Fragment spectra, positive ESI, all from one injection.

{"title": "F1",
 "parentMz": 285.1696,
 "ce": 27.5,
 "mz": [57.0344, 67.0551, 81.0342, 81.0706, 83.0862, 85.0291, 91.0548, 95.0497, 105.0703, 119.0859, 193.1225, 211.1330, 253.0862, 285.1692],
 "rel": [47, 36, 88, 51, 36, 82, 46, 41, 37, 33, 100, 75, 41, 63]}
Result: Assigned ions: 211.1330 C12H19O3+, 193.1225 C12H17O2+, 85.0291 C4H5O2+, 81.0706 C6H9+, 81.0342 C5H5O+, 57.0344 C3H5O+. Likely formula C15H24O5 ([M+H]+, ion C15H25O5+). Likely class: Fatty Acyls. Confidence 0.73.
Ranked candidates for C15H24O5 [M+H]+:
O=C(CCCCCCCc1ccco1)OCC(O)CO (in silico), p=11%
CCC=CCC1C(=O)CCC1CC(=O)OCC(O)CO, p=10%
something else, p=79%

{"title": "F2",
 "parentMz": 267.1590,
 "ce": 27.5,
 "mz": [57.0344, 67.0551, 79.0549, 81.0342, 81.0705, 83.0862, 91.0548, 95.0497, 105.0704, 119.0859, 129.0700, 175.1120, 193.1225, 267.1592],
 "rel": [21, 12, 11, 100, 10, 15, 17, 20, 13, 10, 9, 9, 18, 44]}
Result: Peaks explained: 95.0497 C6H7O+, 81.0342 C5H5O+, 57.0344 C3H5O+. Likely formula C15H22O4 ([M+H]+, ion C15H23O4+). Confidence 0.75.
Ranked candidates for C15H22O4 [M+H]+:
O=C(CCCCCCCc1ccco1)OCC1CO1 (in silico), p=14%
something else, p=86%

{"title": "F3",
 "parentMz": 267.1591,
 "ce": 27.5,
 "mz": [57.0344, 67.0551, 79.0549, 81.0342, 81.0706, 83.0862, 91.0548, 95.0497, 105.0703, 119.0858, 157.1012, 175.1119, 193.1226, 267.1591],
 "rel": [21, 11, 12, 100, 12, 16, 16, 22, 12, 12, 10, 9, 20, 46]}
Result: Main product ions: 193.1226 C12H17O2+, 95.0497 C6H7O+, 81.0342 C5H5O+, 57.0344 C3H5O+. Likely formula C15H22O4 ([M+H]+, ion C15H23O4+). Confidence 0.75.
Ranked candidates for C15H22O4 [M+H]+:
O=C(CCCCCCCc1ccco1)OCC1CO1 (in silico), p=14%
something else, p=86%

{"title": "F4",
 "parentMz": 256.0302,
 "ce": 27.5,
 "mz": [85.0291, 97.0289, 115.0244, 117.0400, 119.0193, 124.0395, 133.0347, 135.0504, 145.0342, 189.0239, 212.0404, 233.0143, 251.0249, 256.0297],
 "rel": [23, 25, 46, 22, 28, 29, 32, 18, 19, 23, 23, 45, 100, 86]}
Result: Precursor loses CO2 to 212.0404.

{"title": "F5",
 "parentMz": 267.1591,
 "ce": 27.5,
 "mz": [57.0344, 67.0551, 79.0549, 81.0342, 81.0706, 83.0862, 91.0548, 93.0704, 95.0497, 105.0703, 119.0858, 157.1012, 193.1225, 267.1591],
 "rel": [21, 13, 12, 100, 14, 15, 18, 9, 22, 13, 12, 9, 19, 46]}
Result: Fragments: 193.1225 C12H17O2+, 95.0497 C6H7O+, 81.0342 C5H5O+, 57.0344 C3H5O+. Likely formula C15H22O4 ([M+H]+, ion C15H23O4+). Confidence 0.75.
Ranked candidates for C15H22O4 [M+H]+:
O=C(CCCCCCCc1ccco1)OCC1CO1 (in silico), p=14%
something else, p=86%

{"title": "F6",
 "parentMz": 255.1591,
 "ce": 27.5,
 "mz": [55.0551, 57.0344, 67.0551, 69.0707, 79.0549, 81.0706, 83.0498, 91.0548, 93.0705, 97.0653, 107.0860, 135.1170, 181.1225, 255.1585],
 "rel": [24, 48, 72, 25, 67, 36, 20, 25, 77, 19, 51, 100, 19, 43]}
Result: Main product ions: 135.1170 C10H15+, 107.0860 C8H11+, 93.0705 C7H9+, 79.0549 C6H7+, 67.0551 C5H7+, 57.0344 C3H5O+. Likely formula C14H22O4 ([M+H]+, ion C14H23O4+). Confidence 0.72.

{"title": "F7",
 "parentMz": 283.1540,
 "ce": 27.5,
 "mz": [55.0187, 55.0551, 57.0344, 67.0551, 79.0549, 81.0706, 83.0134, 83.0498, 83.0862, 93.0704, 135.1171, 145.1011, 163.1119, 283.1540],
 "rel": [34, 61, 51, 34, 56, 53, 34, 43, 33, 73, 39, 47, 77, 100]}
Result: Peaks explained: 163.1119 C11H15O+, 93.0704 C7H9+, 55.0551 C4H7+. Likely formula C15H22O5 ([M+H]+, ion C15H23O5+). Confidence 0.81.

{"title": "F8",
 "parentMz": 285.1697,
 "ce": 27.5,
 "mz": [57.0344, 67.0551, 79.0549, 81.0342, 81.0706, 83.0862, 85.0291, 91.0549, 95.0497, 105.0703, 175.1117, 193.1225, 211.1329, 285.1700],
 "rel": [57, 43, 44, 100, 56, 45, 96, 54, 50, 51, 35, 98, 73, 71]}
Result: Fragments: 193.1225 C12H17O2+, 85.0291 C4H5O2+, 81.0342 C5H5O+. Likely formula C15H24O5 ([M+H]+, ion C15H25O5+). Likely class: Fatty Acyls. Confidence 0.73.
Ranked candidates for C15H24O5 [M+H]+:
O=C(CCCCCCCc1ccco1)OCC(O)CO (in silico), p=11%
CCC=CCC1C(=O)CCC1CC(=O)OCC(O)CO, p=10%
something else, p=79%

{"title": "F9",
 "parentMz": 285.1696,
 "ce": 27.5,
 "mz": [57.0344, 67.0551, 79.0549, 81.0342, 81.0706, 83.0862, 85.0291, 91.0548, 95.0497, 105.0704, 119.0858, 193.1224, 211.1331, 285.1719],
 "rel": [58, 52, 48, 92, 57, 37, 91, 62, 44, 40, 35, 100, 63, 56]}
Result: Small ions: 119.0858 C9H11+, 105.0704 C8H9+, 95.0497 C6H7O+, 91.0548 C7H7+. Commonly read as 91.0548 (benzyl or tropylium), though other structures fit.

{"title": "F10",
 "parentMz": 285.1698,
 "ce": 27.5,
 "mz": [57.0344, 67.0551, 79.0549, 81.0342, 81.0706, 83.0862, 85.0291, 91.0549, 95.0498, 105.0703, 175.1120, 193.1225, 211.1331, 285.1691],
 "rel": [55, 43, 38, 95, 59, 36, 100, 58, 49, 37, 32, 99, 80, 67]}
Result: Likely formula C15H24O5 ([M+H]+, ion C15H25O5+). Likely class: Fatty Acyls. Confidence 0.73.
Ranked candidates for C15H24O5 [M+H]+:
O=C(CCCCCCCc1ccco1)OCC(O)CO (in silico), p=11%
CCC=CCC1C(=O)CCC1CC(=O)OCC(O)CO, p=10%
something else, p=79%

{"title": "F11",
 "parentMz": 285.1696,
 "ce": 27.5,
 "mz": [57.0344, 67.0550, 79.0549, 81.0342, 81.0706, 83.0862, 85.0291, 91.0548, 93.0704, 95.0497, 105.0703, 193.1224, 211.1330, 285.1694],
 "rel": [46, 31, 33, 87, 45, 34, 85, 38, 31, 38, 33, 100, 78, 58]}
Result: Main product ions: 193.1224 C12H17O2+, 85.0291 C4H5O2+, 81.0342 C5H5O+. Likely formula C15H24O5 ([M+H]+, ion C15H25O5+). Likely class: Fatty Acyls. Confidence 0.73.
Ranked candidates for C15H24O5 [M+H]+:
O=C(CCCCCCCc1ccco1)OCC(O)CO (in silico), p=11%
CCC=CCC1C(=O)CCC1CC(=O)OCC(O)CO, p=10%
something else, p=79%

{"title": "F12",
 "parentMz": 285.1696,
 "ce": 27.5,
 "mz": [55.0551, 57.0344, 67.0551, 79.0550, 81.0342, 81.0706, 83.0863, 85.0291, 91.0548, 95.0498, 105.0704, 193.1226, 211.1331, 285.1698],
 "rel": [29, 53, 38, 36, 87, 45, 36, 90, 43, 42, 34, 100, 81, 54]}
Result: Fragments: 193.1226 C12H17O2+, 85.0291 C4H5O2+, 81.0342 C5H5O+. Likely formula C15H24O5 ([M+H]+, ion C15H25O5+). Likely class: Fatty Acyls. Confidence 0.73.
Ranked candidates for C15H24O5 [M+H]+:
O=C(CCCCCCCc1ccco1)OCC(O)CO (in silico), p=11%
CCC=CCC1C(=O)CCC1CC(=O)OCC(O)CO, p=10%
something else, p=79%

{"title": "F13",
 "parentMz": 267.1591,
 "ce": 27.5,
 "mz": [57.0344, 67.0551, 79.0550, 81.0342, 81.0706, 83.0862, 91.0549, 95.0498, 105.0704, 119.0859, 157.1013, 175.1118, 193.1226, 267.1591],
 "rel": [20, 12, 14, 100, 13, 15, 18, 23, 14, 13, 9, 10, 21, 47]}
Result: Main product ions: 193.1226 C12H17O2+, 95.0498 C6H7O+, 81.0342 C5H5O+. Likely formula C15H22O4 ([M+H]+, ion C15H23O4+). Confidence 0.75.
Ranked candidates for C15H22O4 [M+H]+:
O=C(CCCCCCCc1ccco1)OCC1CO1 (in silico), p=14%
something else, p=86%

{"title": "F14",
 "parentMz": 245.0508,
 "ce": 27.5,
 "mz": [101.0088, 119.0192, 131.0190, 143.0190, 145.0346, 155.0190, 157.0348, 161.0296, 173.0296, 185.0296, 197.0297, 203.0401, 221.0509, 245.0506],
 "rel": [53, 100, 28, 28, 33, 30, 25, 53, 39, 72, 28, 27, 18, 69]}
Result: Precursor loses C2H2O to 203.0401, C2H4O2 to 185.0296.

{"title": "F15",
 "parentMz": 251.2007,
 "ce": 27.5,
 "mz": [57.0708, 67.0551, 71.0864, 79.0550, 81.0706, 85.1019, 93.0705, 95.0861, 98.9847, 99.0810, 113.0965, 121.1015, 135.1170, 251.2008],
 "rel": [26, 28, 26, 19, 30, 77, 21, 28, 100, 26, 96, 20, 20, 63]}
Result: Peaks explained: 113.0965 C7H13O+, 85.1019 C6H13+. The ion is C16H27O2+. Confidence 1.00.

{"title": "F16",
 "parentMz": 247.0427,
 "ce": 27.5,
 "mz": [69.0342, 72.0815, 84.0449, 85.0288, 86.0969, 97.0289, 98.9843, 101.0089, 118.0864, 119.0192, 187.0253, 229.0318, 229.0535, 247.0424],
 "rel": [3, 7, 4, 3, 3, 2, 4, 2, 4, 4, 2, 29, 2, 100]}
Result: Precursor loses H2O to 229.0318. Small ions: 97.0289 C5H5O2+, 85.0288 C4H5O2+, 84.0449 C4H6NO+.

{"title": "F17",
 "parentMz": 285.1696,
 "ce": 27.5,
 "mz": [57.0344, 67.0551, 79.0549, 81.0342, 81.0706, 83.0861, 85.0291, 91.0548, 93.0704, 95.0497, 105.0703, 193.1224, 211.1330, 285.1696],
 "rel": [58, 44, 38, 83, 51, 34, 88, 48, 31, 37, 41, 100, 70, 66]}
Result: Main product ions: 211.1330 C12H19O3+, 193.1224 C12H17O2+, 85.0291 C4H5O2+, 81.0706 C6H9+, 81.0342 C5H5O+, 57.0344 C3H5O+. Likely formula C15H24O5 ([M+H]+, ion C15H25O5+). Likely class: Fatty Acyls. Confidence 0.73.
Ranked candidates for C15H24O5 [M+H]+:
O=C(CCCCCCCc1ccco1)OCC(O)CO (in silico), p=11%
CCC=CCC1C(=O)CCC1CC(=O)OCC(O)CO, p=10%
something else, p=79%

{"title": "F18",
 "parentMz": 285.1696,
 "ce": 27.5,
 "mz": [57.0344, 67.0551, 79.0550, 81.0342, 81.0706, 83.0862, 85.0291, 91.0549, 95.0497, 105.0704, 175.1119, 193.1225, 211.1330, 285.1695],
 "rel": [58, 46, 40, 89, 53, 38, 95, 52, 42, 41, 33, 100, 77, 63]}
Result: Assigned ions: 193.1225 C12H17O2+, 85.0291 C4H5O2+. Likely formula C15H24O5 ([M+H]+, ion C15H25O5+). Confidence 0.73.
Ranked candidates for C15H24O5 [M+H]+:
O=C(CCCCCCCc1ccco1)OCC(O)CO (in silico), p=11%
CCC=CCC1C(=O)CCC1CC(=O)OCC(O)CO, p=10%
something else, p=79%

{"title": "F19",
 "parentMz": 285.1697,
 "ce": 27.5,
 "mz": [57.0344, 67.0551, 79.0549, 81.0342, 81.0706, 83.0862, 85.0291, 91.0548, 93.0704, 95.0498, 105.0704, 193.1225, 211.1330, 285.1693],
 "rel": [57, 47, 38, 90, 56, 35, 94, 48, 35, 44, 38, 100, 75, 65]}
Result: Fragments: 193.1225 C12H17O2+, 85.0291 C4H5O2+, 81.0342 C5H5O+. Likely formula C15H24O5 ([M+H]+, ion C15H25O5+). Likely class: Fatty Acyls. Confidence 0.73.
Ranked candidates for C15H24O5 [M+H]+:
O=C(CCCCCCCc1ccco1)OCC(O)CO (in silico), p=11%
CCC=CCC1C(=O)CCC1CC(=O)OCC(O)CO, p=10%
something else, p=79%

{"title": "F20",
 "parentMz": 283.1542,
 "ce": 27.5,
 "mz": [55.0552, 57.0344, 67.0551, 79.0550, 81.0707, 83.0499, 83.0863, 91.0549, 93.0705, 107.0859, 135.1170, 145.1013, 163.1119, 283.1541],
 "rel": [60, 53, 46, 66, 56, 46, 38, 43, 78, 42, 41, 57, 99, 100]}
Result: Fragment formulas: 163.1119 C11H15O+, 145.1013 C11H13+, 93.0705 C7H9+, 81.0707 C6H9+, 79.0550 C6H7+, 55.0552 C4H7+. Likely formula C15H22O5 ([M+H]+, ion C15H23O5+). Confidence 0.81.

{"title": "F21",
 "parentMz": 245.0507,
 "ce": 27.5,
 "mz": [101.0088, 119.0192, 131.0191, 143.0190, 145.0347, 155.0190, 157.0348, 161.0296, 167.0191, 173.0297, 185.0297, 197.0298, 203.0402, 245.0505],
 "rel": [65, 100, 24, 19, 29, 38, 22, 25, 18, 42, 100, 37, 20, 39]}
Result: Precursor loses C2H2O to 203.0402, C2H4O2 to 185.0297.

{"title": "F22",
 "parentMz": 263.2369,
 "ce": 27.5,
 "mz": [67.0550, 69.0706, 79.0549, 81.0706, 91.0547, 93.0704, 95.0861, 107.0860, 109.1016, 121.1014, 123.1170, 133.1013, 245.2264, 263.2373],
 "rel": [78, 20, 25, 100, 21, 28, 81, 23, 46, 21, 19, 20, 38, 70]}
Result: Precursor loses H2O to 245.2264. Main product ions: 109.1016 C8H13+, 95.0861 C7H11+, 81.0706 C6H9+, 67.0550 C5H7+. The ion is C18H31O+. Likely class: Fatty Acyls. Confidence 1.00.

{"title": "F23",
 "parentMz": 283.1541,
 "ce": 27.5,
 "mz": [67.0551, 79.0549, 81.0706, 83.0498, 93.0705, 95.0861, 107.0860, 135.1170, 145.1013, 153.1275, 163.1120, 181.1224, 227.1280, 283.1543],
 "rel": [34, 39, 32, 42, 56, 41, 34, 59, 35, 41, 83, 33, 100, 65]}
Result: Assigned ions: 227.1280 C12H19O4+, 163.1120 C11H15O+, 153.1275 C10H17O+, 135.1170 C10H15+, 93.0705 C7H9+, 83.0498 C5H7O+. Likely formula C15H22O5 ([M+H]+, ion C15H23O5+). Confidence 0.81.

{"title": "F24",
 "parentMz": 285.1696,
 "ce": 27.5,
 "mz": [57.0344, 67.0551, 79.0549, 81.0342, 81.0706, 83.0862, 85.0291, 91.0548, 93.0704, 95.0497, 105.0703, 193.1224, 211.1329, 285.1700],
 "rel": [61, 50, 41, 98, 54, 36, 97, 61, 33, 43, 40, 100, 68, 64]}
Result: Fragments: 193.1224 C12H17O2+, 85.0291 C4H5O2+, 81.0342 C5H5O+. Likely formula C15H24O5 ([M+H]+, ion C15H25O5+). Likely class: Fatty Acyls. Confidence 0.73.
Ranked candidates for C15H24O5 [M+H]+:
O=C(CCCCCCCc1ccco1)OCC(O)CO (in silico), p=11%
CCC=CCC1C(=O)CCC1CC(=O)OCC(O)CO, p=10%
something else, p=79%

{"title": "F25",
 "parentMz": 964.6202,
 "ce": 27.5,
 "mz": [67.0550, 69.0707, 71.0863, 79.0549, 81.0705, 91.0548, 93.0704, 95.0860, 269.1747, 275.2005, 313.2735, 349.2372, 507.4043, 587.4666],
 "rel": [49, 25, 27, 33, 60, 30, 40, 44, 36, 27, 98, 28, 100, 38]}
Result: Small ions: 95.0860 C7H11+, 93.0704 C7H9+, 91.0548 C7H7+. Commonly read as 91.0548 (benzyl or tropylium), though other structures fit.

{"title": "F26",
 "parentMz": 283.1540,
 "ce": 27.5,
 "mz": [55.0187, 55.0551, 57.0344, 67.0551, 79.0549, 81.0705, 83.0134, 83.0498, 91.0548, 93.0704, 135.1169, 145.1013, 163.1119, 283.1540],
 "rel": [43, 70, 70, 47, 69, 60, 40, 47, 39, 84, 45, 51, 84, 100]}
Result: Main product ions: 163.1119 C11H15O+, 93.0704 C7H9+, 57.0344 C3H5O+, 55.0551 C4H7+. Likely formula C15H22O5 ([M+H]+, ion C15H23O5+). Confidence 0.81.

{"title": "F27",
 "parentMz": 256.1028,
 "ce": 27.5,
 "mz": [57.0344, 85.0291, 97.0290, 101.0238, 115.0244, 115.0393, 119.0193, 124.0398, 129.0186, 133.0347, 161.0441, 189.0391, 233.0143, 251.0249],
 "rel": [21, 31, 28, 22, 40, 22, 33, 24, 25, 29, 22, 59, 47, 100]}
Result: Fragment formulas: 189.0391 C7H9O6+, 97.0290 C5H5O2+, 85.0291 C4H5O2+. The ion is C8H18NO8+. Confidence 0.96.

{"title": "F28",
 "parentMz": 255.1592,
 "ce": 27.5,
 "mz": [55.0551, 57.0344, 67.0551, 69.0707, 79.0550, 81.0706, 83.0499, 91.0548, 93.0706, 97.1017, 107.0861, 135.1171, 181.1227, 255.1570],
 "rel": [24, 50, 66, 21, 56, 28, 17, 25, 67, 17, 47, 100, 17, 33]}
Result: Peaks explained: 135.1171 C10H15+, 93.0706 C7H9+, 67.0551 C5H7+. Likely formula C14H22O4 ([M+H]+, ion C14H23O4+). Confidence 0.72.

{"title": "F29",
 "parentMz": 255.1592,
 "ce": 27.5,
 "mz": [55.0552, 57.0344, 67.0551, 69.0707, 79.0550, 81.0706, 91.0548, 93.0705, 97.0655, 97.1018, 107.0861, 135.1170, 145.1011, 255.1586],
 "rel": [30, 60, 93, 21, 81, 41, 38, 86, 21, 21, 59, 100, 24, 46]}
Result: Peaks explained: 135.1170 C10H15+, 93.0705 C7H9+, 67.0551 C5H7+. Likely formula C14H22O4 ([M+H]+, ion C14H23O4+). Confidence 0.72.

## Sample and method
Species named by the depositors: Syzygium hancei
MS platform: Q Exactive
Title: Reference metabolome of Syzygium hancei, several tissues, redundant spectra removed
